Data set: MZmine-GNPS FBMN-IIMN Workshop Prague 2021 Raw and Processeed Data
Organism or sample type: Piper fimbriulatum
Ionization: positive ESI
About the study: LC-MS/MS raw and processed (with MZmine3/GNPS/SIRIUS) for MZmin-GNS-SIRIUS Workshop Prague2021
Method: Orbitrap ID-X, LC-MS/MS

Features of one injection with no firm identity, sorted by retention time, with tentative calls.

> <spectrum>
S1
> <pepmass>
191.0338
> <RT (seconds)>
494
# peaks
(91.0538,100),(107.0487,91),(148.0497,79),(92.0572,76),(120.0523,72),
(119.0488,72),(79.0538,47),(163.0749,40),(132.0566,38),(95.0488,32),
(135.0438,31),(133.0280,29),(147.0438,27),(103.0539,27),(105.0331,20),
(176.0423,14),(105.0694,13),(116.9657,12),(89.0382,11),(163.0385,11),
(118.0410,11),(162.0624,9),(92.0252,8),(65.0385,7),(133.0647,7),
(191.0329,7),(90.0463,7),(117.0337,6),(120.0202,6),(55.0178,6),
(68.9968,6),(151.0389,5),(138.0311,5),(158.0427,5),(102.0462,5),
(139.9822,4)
C10H7O4+; most likely C10H6O4 as [M+H]+. No structure assigned. Estimated probability 0.78.
Assigned peaks: 191.0329: C10H7O4+ (precursor); 163.0385: C9H7O3+ loss of CO; 147.0438: C9H7O2+ loss of CO2; 135.0438: C8H7O2+ loss of C2O2; 133.0280: C8H5O2+ loss of C2H2O2; 119.0488: C8H7O+ loss of C2O3; 118.0410: C8H6O+•; 117.0337: C8H5O+ loss of C2H2O3; 107.0487: C7H7O+ loss of C3O3; 105.0331: C7H5O+ loss of C3H2O3; 103.0539: C8H7+ loss of C2O4; 91.0538: C7H7+ loss of C3O4; 89.0382: C7H5+; 68.9968: C3HO2+; 55.0178: C3H3O+

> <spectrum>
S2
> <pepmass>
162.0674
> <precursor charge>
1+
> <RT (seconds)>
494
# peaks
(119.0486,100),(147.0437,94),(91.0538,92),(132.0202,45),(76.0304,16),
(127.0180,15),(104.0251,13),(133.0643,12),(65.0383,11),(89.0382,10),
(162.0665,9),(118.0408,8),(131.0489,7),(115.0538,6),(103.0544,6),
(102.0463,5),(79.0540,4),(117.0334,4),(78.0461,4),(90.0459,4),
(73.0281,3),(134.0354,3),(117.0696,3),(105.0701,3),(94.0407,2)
Small ions: 115.0538 C9H7+, 103.0544 C8H7+, 91.0538 C7H7+, 89.0382 C7H5+, 65.0383 C5H5+.

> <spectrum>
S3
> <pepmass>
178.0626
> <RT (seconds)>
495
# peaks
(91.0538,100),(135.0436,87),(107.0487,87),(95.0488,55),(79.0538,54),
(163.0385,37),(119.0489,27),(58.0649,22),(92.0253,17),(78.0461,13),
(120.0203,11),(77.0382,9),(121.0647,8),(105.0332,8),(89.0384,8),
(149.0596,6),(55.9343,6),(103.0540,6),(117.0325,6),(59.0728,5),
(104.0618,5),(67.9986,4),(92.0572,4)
Small ions: 121.0647 C8H9O+, 107.0487 C7H7O+, 103.0540 C8H7+, 95.0488 C6H7O+, 89.0384 C7H5+, 79.0538 C6H7+, 77.0382 C6H5+, 58.0649 C3H8N+.

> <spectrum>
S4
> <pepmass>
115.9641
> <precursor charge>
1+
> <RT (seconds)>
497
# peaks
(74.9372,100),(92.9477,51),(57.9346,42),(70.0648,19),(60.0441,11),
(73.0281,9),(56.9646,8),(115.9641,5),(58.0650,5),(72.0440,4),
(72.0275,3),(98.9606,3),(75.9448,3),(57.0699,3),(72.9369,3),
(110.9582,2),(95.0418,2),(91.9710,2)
Likely nickel adduct ion: NiC2H4NO+. Estimated probability 0.86.

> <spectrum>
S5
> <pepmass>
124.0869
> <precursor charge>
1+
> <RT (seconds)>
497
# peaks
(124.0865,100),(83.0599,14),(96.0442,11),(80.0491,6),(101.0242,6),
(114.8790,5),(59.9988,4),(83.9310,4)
Composition C6H10N3+; not identified further.

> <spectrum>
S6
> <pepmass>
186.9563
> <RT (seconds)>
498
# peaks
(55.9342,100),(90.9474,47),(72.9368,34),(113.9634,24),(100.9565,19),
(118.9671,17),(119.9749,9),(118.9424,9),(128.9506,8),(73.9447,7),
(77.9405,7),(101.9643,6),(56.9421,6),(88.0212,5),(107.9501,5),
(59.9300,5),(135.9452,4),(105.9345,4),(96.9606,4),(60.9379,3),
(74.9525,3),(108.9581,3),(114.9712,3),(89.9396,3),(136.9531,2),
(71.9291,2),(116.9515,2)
Reads as inorganic or metal-containing ion. Estimated probability 0.80.

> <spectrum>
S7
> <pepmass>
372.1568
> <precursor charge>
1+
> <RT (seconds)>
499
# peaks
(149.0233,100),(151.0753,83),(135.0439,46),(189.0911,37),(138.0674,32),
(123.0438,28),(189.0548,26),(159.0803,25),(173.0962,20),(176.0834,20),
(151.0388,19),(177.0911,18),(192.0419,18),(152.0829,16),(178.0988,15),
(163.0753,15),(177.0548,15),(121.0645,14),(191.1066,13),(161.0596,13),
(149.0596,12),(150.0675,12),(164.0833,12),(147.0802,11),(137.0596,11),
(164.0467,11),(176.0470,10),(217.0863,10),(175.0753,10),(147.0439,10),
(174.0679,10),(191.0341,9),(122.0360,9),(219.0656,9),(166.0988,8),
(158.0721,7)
Likely calcium adduct ion: CaC15H28N2O6+. Estimated probability 0.60.

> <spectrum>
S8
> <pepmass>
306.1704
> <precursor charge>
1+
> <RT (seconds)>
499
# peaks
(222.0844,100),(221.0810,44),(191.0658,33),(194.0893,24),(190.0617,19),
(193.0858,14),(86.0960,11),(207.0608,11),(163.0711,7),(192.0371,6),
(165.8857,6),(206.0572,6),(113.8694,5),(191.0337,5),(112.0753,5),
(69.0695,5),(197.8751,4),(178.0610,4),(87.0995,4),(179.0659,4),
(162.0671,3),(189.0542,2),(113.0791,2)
Composition C17H24NO4+; not identified further. Some main peaks are unassigned, so the spectrum may be mixed.
